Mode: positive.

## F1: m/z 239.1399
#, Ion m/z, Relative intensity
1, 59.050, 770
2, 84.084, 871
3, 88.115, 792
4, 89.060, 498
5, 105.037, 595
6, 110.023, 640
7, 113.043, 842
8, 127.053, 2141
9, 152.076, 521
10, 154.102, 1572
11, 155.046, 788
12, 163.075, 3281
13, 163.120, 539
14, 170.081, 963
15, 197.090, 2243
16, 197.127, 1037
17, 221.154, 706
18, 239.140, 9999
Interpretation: By mass alone: 110.023 C5H4NO2+, 89.060 C4H9O2+, 59.050 C3H7O+. Possible markers: 89.060 (polyethylene glycol unit). Observed at 9.8 min.

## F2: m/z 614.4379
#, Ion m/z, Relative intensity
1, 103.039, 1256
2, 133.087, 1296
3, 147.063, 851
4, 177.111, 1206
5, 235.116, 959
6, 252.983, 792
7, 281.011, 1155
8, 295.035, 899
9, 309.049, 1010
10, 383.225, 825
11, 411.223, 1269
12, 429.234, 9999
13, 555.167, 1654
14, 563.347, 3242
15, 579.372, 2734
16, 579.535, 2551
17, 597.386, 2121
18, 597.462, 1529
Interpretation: By mass alone: 133.087 C6H13O3+, 103.039 C4H7O3+. Observed at 11.5 min.

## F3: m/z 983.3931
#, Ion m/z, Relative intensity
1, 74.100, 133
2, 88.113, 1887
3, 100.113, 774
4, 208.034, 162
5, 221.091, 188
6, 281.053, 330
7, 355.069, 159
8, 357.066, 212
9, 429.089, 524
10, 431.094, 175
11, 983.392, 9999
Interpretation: By mass alone: 100.113 C6H14N+, 88.113 C5H14N+. Observed at 10.4 min.

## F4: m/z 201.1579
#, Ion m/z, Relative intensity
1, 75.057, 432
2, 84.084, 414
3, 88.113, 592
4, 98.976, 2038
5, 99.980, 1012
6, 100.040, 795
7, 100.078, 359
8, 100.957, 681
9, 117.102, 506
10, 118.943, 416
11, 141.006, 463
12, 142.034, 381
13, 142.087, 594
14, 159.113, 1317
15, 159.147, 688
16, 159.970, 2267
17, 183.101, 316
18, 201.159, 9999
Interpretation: Neutral losses: C2H2O to 159.147. By mass alone: 88.113 C5H14N+. Observed at 16.9 min.

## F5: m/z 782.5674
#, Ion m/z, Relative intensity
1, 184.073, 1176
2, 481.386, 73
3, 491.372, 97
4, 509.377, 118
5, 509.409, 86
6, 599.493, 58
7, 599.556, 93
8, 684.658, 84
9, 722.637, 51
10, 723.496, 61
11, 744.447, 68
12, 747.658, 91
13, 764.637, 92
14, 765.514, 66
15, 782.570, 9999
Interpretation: A weak lead: PC 36:4, C44H80NO8P, [M+H]+. Observed at 17.9 min.
Peak assignments: 782.570 C44H81NO8P+ precursor | 723.496 C41H72O8P+ (C3H9N lost) | 509.377 C30H54O4P+ | 491.372 C30H51O5+ | 184.073 C5H15NO4P+

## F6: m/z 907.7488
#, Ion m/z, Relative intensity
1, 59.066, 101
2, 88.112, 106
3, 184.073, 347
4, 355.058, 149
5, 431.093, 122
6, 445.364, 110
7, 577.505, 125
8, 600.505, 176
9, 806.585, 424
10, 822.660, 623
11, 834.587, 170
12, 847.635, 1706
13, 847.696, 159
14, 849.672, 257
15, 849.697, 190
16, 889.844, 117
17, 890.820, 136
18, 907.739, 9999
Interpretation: Tentative composition C57H99N2O6+. Another ion of the same compound would help confirm this. Observed at 9.8 min.

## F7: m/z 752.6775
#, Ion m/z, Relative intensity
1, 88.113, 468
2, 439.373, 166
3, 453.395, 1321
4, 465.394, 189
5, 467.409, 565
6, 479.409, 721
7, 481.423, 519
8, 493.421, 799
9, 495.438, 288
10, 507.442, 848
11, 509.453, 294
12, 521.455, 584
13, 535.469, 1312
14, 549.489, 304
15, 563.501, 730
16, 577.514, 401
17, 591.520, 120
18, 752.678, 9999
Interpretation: Composition C46H90NO6+; not identified further. A better scan would help confirm this. Observed at 9.6 min.
Peak assignments: 752.678 C46H90NO6+ precursor | 549.489 C35H65O4+ | 521.455 C33H61O4+ | 507.442 C32H59O4+ | 479.409 C30H55O4+ | 467.409 C29H55O4+ | 465.394 C29H53O4+ | 453.395 C28H53O4+

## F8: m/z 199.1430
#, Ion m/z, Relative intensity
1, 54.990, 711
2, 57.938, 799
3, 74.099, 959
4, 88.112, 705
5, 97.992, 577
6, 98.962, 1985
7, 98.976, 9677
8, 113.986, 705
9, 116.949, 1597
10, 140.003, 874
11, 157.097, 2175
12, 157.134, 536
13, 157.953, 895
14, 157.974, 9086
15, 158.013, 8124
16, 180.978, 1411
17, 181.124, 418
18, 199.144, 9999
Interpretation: Neutral losses: C3H6 to 157.097. By mass alone: 88.112 C5H14N+. Observed at 14.1 min.

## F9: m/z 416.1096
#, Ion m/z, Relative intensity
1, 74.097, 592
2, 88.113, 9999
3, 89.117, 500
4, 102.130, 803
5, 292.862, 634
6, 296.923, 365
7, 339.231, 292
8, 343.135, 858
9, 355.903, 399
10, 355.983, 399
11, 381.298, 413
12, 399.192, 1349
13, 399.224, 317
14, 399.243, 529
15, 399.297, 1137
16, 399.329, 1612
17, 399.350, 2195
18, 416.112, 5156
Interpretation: By mass alone: 88.113 C5H14N+, 74.097 C4H12N+. Observed at 14.6 min.

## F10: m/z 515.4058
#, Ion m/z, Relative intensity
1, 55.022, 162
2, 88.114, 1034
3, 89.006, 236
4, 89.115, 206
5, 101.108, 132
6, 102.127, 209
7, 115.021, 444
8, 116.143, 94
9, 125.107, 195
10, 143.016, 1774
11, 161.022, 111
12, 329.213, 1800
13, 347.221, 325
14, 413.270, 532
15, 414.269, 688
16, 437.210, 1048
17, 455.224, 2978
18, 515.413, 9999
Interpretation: By mass alone: 125.107 C7H13N2+, 102.127 C6H16N+. Observed at 15.2 min.

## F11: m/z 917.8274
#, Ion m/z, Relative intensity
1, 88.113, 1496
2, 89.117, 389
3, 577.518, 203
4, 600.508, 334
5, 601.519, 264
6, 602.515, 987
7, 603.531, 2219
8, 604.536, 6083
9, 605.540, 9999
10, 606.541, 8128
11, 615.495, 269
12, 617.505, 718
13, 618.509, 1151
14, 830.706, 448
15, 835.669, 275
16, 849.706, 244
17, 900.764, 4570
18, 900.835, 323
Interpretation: Tentative composition C57H109N2O6+. Another ion of the same compound would help confirm this. Observed at 9.9 min.

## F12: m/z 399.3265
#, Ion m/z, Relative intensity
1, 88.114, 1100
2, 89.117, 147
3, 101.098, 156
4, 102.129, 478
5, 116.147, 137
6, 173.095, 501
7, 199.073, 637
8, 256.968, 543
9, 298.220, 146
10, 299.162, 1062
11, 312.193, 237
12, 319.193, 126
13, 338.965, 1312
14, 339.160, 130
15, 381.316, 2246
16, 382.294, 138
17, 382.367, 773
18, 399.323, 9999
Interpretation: Neutral losses: H2O to 381.316. Observed at 15.3 min.

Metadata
Organism or sample type: Homo sapiens
Clinical group: Sudden Infant Death Syndrome
Method: positive mode
Material: postmortem serum
Title: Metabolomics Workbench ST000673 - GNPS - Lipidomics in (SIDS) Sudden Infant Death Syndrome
